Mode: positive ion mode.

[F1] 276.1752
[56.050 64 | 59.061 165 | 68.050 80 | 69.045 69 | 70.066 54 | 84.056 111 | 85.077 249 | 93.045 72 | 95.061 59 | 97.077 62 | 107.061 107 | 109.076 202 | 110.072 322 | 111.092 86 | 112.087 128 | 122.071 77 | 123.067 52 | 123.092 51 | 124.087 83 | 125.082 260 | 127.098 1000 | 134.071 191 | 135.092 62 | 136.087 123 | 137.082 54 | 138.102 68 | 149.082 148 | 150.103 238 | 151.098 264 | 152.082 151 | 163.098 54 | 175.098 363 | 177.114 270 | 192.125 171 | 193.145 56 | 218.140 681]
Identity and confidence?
Small ions: 111.092 C6H11N2+, 97.077 C5H9N2+, 85.077 C4H9N2+, 70.066 C4H8N+, 69.045 C3H5N2+, 68.050 C4H6N+, 59.061 C2H7N2+, 56.050 C3H6N+. Formula: undetermined. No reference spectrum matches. tR 12.1 min.

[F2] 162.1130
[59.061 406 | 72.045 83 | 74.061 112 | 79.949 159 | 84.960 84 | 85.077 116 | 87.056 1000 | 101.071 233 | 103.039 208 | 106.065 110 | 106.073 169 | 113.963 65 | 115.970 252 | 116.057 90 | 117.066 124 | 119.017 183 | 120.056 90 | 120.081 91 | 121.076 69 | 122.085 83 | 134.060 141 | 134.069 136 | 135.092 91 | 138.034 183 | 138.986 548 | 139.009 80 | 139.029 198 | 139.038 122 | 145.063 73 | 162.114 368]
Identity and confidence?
Composition C7H16NO3+; not identified further. A better scan would help confirm this. Much of the strong signal is not assigned to this ion. tR 12.5 min.

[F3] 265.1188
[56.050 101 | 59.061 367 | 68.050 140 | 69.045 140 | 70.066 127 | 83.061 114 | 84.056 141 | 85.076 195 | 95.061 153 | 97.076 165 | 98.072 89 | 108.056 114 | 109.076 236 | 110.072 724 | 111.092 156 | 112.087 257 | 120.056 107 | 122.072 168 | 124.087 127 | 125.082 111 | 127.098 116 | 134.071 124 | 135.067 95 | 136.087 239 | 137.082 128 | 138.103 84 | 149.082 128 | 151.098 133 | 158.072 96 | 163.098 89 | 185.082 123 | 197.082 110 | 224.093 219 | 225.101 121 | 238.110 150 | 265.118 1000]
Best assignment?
Best ion formula, uncertain: C13H17N2O4+. A better scan would help confirm this. (p = 0.85). tR 12.1 min.
Peak assignments: m/z 56.050 C3H6N+; m/z 59.061 C2H7N2+; m/z 68.050 C4H6N+; m/z 69.045 C3H5N2+; m/z 70.066 C4H8N+; m/z 83.061 C4H7N2+; m/z 85.076 C4H9N2+; m/z 95.061 C5H7N2+; m/z 97.076 C5H9N2+; m/z 108.056 C7H8O+•; m/z 109.076 C6H9N2+; m/z 111.092 C6H11N2+; m/z 135.067 C5H11O4+; m/z 137.082 C5H13O4+; m/z 149.082 C6H13O4+; m/z 158.072 C11H10O+•; m/z 185.082 C9H13O4+; m/z 197.082 C10H13O4+; m/z 224.093 C11H14NO4+; m/z 225.101 C11H15NO4+•; m/z 265.118 C13H17N2O4+ (precursor)

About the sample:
Source given for the study: chemicals
Acquired on: Q Exactive Plus
Time: 2880 min
Dose: 0.005 uM
Material: hydroxybupropion
Setting: Metal surface
Dataset: Swabbing Project Massive Documents data
